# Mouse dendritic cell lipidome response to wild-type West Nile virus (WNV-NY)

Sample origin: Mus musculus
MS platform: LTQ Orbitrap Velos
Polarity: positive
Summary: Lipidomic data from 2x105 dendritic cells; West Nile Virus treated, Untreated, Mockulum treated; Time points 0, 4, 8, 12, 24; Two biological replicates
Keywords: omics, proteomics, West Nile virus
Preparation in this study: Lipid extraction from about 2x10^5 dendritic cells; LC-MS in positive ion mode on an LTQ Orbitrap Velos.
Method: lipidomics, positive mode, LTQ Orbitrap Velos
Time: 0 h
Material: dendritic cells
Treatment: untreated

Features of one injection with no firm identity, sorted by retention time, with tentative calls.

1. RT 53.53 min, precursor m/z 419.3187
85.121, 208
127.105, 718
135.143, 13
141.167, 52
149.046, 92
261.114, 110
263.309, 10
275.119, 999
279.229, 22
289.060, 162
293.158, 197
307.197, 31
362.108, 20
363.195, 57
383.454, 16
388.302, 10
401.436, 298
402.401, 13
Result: Composition C26H43O4+; not identified further. A better scan would help confirm this. Much of the strong signal is not assigned to this ion.

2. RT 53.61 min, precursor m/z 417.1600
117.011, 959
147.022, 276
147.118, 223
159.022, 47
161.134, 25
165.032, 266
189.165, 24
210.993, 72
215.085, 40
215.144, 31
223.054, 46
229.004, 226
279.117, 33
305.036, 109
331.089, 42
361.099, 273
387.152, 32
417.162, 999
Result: [M+H]+ of C19H30O6P2; a weak lead is CC(C)(C)c1ccc(OP2OCC3(COP(O)OC3)CO2)c(C(C)(C)C)c1 or something close to it. Confidence 0.52.
Fragment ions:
  417.162 C19H31O6P2+ precursor
  361.099 C15H23O6P2+
  331.089 C14H21O5P2+
  305.036 C11H15O6P2+
  229.004 C5H11O6P2+
  223.054 C11H12O3P+
  215.085 C10H16O3P+
  210.993 C5H9O5P2+
  159.022 C6H8O3P+
  147.118 C11H15+
  147.022 C5H8O3P+
Structure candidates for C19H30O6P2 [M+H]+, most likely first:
  CC(C)(C)c1ccc(OP2OCC3(COP(O)OC3)CO2)c(C(C)(C)C)c1 35%
  CC(C)(C)c1cccc(C(C)(C)C)c1OP1OCC2(COP(O)OC2)CO1 (in silico) 3%
  none of these 62%

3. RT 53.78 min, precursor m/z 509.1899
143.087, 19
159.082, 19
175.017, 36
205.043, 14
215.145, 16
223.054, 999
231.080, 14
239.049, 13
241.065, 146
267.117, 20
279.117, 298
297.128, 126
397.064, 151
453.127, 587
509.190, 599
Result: Reads as metal adduct ion. Confidence 0.66.

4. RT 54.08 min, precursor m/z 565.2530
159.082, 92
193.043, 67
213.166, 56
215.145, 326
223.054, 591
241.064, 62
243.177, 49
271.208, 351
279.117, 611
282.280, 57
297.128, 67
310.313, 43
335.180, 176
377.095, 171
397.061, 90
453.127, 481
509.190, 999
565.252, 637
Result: Tentative composition C29H43O7P2+. Confidence 0.58.
Fragment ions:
  565.252 C29H43O7P2+ precursor
  509.190 C25H35O7P2+
  453.127 C21H27O7P2+
  377.095 C15H23O7P2+
  335.180 C19H28O3P+
  297.128 C15H22O4P+
  279.117 C15H20O3P+
  271.208 C19H27O+
  243.177 C17H23O+
  241.064 C11H14O4P+
  223.054 C11H12O3P+
  215.145 C15H19O+
  213.166 C16H21+
  159.082 C11H11O+

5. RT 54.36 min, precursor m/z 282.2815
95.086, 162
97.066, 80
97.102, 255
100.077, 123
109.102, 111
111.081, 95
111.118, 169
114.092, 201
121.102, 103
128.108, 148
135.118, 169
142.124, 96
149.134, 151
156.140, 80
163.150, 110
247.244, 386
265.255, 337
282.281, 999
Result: A weak lead: FA 18:1 amide, C18H35NO, [M+H]+. Confidence 0.53.
Fragment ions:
  282.281 C18H36NO+ precursor
  265.255 C18H33O+
  247.244 C18H31+
  156.140 C9H18NO+
  149.134 C11H17+
  142.124 C8H16NO+
  135.118 C10H15+
  128.108 C7H14NO+
  121.102 C9H13+
  114.092 C6H12NO+
  111.118 C8H15+
  111.081 C7H11O+
  109.102 C8H13+
  100.077 C5H10NO+
  97.102 C7H13+
  97.066 C6H9O+
  95.086 C7H11+

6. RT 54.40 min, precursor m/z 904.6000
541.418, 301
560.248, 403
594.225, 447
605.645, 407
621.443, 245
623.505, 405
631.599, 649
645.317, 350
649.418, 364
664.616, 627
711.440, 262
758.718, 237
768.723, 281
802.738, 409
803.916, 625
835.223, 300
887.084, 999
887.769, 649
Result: Tentative composition C47H87NO13P+.

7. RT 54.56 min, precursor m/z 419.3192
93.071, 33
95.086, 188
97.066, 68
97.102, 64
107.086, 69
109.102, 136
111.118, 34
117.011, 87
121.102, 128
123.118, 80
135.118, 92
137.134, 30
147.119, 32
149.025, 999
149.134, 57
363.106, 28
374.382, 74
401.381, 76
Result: C26H43O4+; most likely C26H42O4 as [M+H]+. No structure assigned. Confidence 0.90.
Fragment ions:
  149.134 C11H17+
  149.025 C8H5O3+
  135.118 C10H15+
  123.118 C9H15+
  121.102 C9H13+
  109.102 C8H13+
  107.086 C8H11+
  97.102 C7H13+
  97.066 C6H9O+
  95.086 C7H11+
Structure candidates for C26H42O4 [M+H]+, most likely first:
  Diisononyl phthalate, CC(C)CCCCCCOC(=O)c1ccccc1C(=O)OCCCCCCC(C)C 24%
  2-(16-methylheptadecoxycarbonyl)benzoic acid, CC(C)CCCCCCCCCCCCCCCOC(=O)c1ccccc1C(=O)O 7%
  2-octadecoxycarbonylbenzoic acid, CCCCCCCCCCCCCCCCCCOC(=O)c1ccccc1C(=O)O 6%
  Octyl decyl phthalate, CCCCCCCCCCOC(=O)c1ccccc1C(=O)OCCCCCCCC 4%
  bis(2,3-dimethylheptan-2-yl) benzene-1,2-dicarboxylate, CCCCC(C)C(C)(C)OC(=O)c1ccccc1C(=O)OC(C)(C)C(C)CCCC 3%
  none of these 56%

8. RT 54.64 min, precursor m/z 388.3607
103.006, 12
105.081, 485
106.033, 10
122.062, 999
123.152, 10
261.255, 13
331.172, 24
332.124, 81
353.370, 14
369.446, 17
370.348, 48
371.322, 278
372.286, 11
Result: Tentative composition C26H46NO+. Confidence 0.81.
Fragment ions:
  122.062 C7H8NO+
Structure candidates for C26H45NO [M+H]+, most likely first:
  N-nonadecylbenzamide, CCCCCCCCCCCCCCCCCCCNC(=O)c1ccccc1 14%
  N-hexadecyl-4-propan-2-ylbenzamide, CCCCCCCCCCCCCCCCNC(=O)c1ccc(C(C)C)cc1 3%
  none of these 83%
